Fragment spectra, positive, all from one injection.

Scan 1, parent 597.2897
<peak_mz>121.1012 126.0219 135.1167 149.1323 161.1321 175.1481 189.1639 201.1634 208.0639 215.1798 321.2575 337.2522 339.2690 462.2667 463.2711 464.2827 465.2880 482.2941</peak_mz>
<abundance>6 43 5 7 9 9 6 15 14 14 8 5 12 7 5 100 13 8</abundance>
<ion>"C9H13+" "C2H8NO3S+" "C10H15+" "C11H17+" "C12H17+" "C13H19+" "C14H21+" "C15H21+" "C7H14NO4S+" "C16H23+" "" "" "C24H35O+" "" "C23H43O7S+" "C22H42NO9+" "" "C23H48NO5S2+"</ion>
Identity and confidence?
[M+NH4]+ of C26H45NO9S2; probably Taurochenodeoxycholic acid 3-sulfate, CC(CCC(=O)NCCS(=O)(=O)O)C1CCC2C3C(O)CC4CC(OS(=O)(=O)O)CCC4(C)C3CCC12C or a near isomer. Class: Steroids and steroid derivatives. RT 272 s.
Chance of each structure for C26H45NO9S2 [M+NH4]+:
  0.24 Taurochenodeoxycholic acid 3-sulfate, CC(CCC(=O)NCCS(=O)(=O)O)C1CCC2C3C(O)CC4CC(OS(=O)(=O)O)CCC4(C)C3CCC12C
  0.12 Taurochenodeoxycholic acid 7-sulfate, CC(CCC(=O)NCCS(=O)(=O)O)C1CCC2C3C(OS(=O)(=O)O)CC4CC(O)CCC4(C)C3CCC12C
  0.09 taurodeoxycholic acid 3-sulfate, CC(CCC(=O)NCCS(=O)(=O)O)C1CCC2C3CCC4CC(OS(=O)(=O)O)CCC4(C)C3CC(O)C12C
  0.55 other

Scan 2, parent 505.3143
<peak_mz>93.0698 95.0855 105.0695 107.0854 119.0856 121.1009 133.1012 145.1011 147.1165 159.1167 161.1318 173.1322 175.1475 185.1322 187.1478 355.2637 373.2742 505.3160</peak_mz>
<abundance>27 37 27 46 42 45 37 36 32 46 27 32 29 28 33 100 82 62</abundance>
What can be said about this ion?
Neutral losses: C5H8O4 to 373.2742. Low-mass fragments fit 173.1322 C13H17+, 161.1318 C12H17+, 159.1167 C12H15+, 147.1165 C11H15+, 145.1011 C11H13+, 133.1012 C10H13+, 121.1009 C9H13+, 119.0856 C9H11+, 107.0854 C8H11+, 105.0695 C8H9+, 95.0855 C7H11+, 93.0698 C7H9+. No formula scored well. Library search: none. RT 267 s.

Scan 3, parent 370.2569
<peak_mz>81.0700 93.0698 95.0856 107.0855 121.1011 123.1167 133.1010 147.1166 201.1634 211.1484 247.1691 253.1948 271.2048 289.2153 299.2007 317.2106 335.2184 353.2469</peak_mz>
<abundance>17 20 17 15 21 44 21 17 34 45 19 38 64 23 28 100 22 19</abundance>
<ion>"C6H9+" "C7H9+" "C7H11+" "C8H11+" "C9H13+" "C9H15+" "C10H13+" "C11H15+" "C15H21+" "" "" "C19H25+" "C19H27O+ (loss of CH9NO4)" "C19H29O2+ (loss of CH7NO3)" "C20H27O2+ (loss of H9NO3)" "C20H29O3+ (loss of 2 H2O + NH3)" "" ""</ion>
What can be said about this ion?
Ion formula probably C20H36NO5+. RT 272 s.

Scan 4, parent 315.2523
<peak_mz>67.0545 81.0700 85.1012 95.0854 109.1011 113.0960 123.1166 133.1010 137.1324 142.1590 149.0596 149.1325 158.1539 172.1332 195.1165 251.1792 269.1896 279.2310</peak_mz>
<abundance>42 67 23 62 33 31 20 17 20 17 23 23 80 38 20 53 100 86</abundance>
<ion>"C5H7+" "C6H9+" "C6H13+" "C7H11+" "C8H13+" "C7H13O+" "C9H15+" "C10H13+" "C10H17+" "" "" "C11H17+" "" "" "" "" "" "C18H31O2+ (loss of 2 H2O)"</ion>
Identity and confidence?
The ion is C18H35O4+. RT 276 s.

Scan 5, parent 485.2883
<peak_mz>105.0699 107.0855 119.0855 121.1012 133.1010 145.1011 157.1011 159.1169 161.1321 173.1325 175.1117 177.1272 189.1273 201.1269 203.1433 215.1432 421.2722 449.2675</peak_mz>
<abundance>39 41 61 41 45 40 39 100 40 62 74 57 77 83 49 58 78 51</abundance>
<ion>"C8H9+" "C8H11+" "C9H11+" "C9H13+" "C10H13+" "C11H13+" "C12H13+" "C12H15+" "C12H17+" "C13H17+" "C12H15O+" "C12H17O+" "C13H17O+" "C14H17O+" "C14H19O+" "C15H19O+" "C28H37O3+ (loss of CH2O2 + H2O)" "C29H37O4+ (loss of 2 H2O)"</ion>
Best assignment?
Ion C29H41O6+, likely [M+H]+ of C29H40O6; structure open. RT 271 s.

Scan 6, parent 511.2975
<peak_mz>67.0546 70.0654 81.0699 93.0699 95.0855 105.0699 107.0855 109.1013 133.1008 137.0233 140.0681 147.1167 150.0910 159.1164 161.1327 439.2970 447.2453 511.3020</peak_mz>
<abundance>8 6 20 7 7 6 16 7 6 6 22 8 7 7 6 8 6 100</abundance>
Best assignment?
Low-mass fragments fit 161.1327 C12H17+, 159.1164 C12H15+, 147.1167 C11H15+, 133.1008 C10H13+, 109.1013 C8H13+, 107.0855 C8H11+, 105.0699 C8H9+, 95.0855 C7H11+, 93.0699 C7H9+, 81.0699 C6H9+, 70.0654 C4H8N+, 67.0546 C5H7+. Often a marker: 70.0654 (proline immonium); isomers are possible. No formula scored well. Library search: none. RT 273 s.

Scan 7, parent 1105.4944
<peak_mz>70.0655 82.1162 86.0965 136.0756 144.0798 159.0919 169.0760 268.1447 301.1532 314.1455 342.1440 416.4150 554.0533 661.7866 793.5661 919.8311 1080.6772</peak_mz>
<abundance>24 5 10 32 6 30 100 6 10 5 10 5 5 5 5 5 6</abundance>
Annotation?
Low-mass fragments fit 159.0919 C10H11N2+, 144.0798 C10H10N+, 86.0965 C5H12N+, 70.0655 C4H8N+. Often a marker: 159.0919 (tryptophan immonium), 70.0655 (proline immonium); isomers are possible. No formula scored well. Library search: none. RT 259 s.

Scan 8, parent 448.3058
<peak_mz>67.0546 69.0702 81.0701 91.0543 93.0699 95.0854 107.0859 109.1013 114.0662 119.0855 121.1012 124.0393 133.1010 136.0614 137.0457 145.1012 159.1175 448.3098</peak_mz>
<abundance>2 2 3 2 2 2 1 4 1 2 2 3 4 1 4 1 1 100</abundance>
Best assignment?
Low-mass fragments fit 159.1175 C12H15+, 145.1012 C11H13+, 133.1010 C10H13+, 124.0393 C6H6NO2+, 121.1012 C9H13+, 119.0855 C9H11+, 109.1013 C8H13+, 107.0859 C8H11+, 95.0854 C7H11+, 93.0699 C7H9+, 91.0543 C7H7+, 81.0701 C6H9+, 69.0702 C5H9+, 67.0546 C5H7+. Often a marker: 91.0543 (benzyl or tropylium); isomers are possible. No formula scored well. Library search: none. RT 265 s.

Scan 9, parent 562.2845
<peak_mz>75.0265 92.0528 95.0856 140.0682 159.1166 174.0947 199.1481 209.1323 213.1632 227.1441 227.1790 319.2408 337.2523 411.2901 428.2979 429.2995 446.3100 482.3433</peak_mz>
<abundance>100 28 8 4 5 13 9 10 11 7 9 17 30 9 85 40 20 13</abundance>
<ion>"C3H7S+" "C3H10NS+" "C7H11+" "" "C12H15+" "C8H16NOS+" "C15H19+" "C16H17+" "C16H21+" "C16H19O+" "C17H23+" "C24H31+" "C24H33O+" "" "" "" "" ""</ion>
What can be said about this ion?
Ion C27H48NO7S2+, likely [M+H]+ of C27H47NO7S2; structure open. Class: Steroids and steroid derivatives. RT 271 s.
Chance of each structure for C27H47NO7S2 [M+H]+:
  0.12 CSCCNC(=O)CCC(C)C1CCC2C3C(O)CC4CC(OS(=O)(=O)O)CCC4(C)C3CC(O)C12C (in silico)
  0.04 CSCCNC(=O)CCC(C)C1CCC2C3C(OS(=O)(=O)O)CC4CC(O)CCC4(C)C3CC(O)C12C (in silico)
  0.84 other

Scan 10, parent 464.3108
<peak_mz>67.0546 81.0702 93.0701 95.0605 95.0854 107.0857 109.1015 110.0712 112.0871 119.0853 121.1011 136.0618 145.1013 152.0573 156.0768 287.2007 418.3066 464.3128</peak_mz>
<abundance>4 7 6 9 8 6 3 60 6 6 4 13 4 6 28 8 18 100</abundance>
<ion>"C5H7+" "C6H9+" "C7H9+" "C5H7N2+" "C7H11+" "C8H11+" "C8H13+" "C5H8N3+" "C5H10N3+" "C9H11+" "C9H13+" "" "C11H13+" "C7H8N2O2+•" "C6H10N3O2+" "C19H27O2+" "C24H40N3O3+ (loss of CH2O2)" "C25H42N3O5+ precursor"</ion>
Annotation?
The ion is C25H42N3O5+. Class: Carboxylic acids and derivatives. This scan alone may not settle the call. RT 262 s.

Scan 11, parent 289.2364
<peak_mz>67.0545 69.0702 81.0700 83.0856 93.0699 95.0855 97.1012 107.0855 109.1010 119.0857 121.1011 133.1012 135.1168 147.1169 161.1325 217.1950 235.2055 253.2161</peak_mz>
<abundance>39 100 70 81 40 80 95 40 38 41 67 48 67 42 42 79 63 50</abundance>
<ion>"C5H7+" "C5H9+" "C6H9+" "C6H11+" "C7H9+" "C7H11+" "C7H13+" "C8H11+" "C8H13+" "C9H11+" "C9H13+" "C10H13+" "C10H15+" "C11H15+" "" "C16H25+ (loss of H8O4)" "C16H27O+ (loss of 3 H2O)" "C16H29O2+ (loss of 2 H2O)"</ion>
Annotation?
Ion C16H33O4+, likely [M+H]+ of C16H32O4; structure open. Class: Fatty Acyls. RT 276 s.
Chance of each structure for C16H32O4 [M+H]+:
  0.13 10,16-dihydroxyhexadecanoic acid, O=C(O)CCCCCCCCC(O)CCCCCCO
  0.05 9,16-dihydroxy-palmitic acid, O=C(O)CCCCCCCC(O)CCCCCCCO
  0.03 11,16-dihydroxyhexadecanoic acid, O=C(O)CCCCCCCCCC(O)CCCCCO
  0.79 other

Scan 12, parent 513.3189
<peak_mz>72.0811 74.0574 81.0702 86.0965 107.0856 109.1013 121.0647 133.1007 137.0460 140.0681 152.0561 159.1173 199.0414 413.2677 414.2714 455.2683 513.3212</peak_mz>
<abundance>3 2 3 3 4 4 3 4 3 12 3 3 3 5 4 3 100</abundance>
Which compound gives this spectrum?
Low-mass fragments fit 159.1173 C12H15+, 133.1007 C10H13+, 109.1013 C8H13+, 107.0856 C8H11+, 86.0965 C5H12N+, 81.0702 C6H9+, 72.0811 C4H10N+. Often a marker: 86.0965 (leucine or isoleucine immonium); isomers are possible. No formula scored well. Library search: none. RT 265 s.

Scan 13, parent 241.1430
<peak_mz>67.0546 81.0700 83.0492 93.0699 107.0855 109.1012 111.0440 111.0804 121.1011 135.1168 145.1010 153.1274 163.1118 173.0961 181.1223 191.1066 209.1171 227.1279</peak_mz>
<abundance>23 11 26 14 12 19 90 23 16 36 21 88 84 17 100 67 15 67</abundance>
<ion>"C5H7+" "C6H9+" "C5H7O+" "C7H9+" "C8H11+" "C8H13+" "C6H7O2+" "C7H11O+" "C9H13+" "C10H15+" "C11H13+ (loss of C2H8O4)" "C10H17O+ (loss of C3H4O3)" "C11H15O+ (loss of C2H6O3)" "C12H13O+ (loss of CH8O3)" "C11H17O2+ (loss of C2H4O2)" "C12H15O2+ (loss of CH6O2)" "C12H17O3+ (loss of CH4O)" "C12H19O4+ (loss of CH2)"</ion>
Best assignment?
Ion C13H21O4+, likely [M+H]+ of C13H20O4; structure open. RT 260 s.
Chance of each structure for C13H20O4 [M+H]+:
  0.09 methyl 7-(3-hydroxy-5-oxocyclopenten-1-yl)heptanoate, COC(=O)CCCCCCC1=CC(O)CC1=O
  0.09 methyl 7-(2,5-dioxocyclopentyl)heptanoate, COC(=O)CCCCCCC1C(=O)CCC1=O
  0.04 methyl 7-(2-methyl-5-oxo-2H-furan-4-yl)heptanoate, COC(=O)CCCCCCC1=CC(C)OC1=O
  0.04 methyl 7-(4-hydroxy-5-oxocyclopenten-1-yl)heptanoate, COC(=O)CCCCCCC1=CCC(O)C1=O
  0.74 other

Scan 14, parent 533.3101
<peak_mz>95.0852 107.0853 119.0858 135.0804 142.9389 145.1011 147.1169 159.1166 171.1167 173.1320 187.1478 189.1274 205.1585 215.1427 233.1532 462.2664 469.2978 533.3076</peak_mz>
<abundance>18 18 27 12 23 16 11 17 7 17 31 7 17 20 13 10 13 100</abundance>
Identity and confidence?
Low-mass fragments fit 173.1320 C13H17+, 171.1167 C13H15+, 159.1166 C12H15+, 147.1169 C11H15+, 145.1011 C11H13+, 135.0804 C9H11O+, 119.0858 C9H11+, 107.0853 C8H11+, 95.0852 C7H11+. No formula scored well. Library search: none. RT 265 s.

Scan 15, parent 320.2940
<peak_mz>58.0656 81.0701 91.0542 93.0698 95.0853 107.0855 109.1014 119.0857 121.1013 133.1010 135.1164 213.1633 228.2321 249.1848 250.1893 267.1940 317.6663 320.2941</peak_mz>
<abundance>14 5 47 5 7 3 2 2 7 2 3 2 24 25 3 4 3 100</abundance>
<ion>"C3H8N+" "C6H9+" "C7H7+" "C7H9+" "C7H11+" "C8H11+" "" "" "C9H13+" "" "C10H15+" "" "C14H30NO+ (loss of C7H8)" "" "" "" "" "C21H38NO+ precursor"</ion>
Which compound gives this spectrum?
[M]+ of C21H38NO; probably benzyl-(12-hydroxydodecyl)-dimethylazanium, C[N+](C)(CCCCCCCCCCCCO)Cc1ccccc1 or a near isomer. Class: Benzene and substituted derivatives. RT 268 s.
Chance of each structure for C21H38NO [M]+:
  0.73 benzyl-(12-hydroxydodecyl)-dimethylazanium, C[N+](C)(CCCCCCCCCCCCO)Cc1ccccc1
  0.27 other

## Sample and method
Species: Mus musculus
Mass spectrometer: Q Exactive
Preparation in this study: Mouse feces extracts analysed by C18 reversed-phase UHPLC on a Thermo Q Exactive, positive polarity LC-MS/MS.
Medium: normal chow diet
Genotype: wild type
Material: feces
Title: SEED - Fpr1
Tags: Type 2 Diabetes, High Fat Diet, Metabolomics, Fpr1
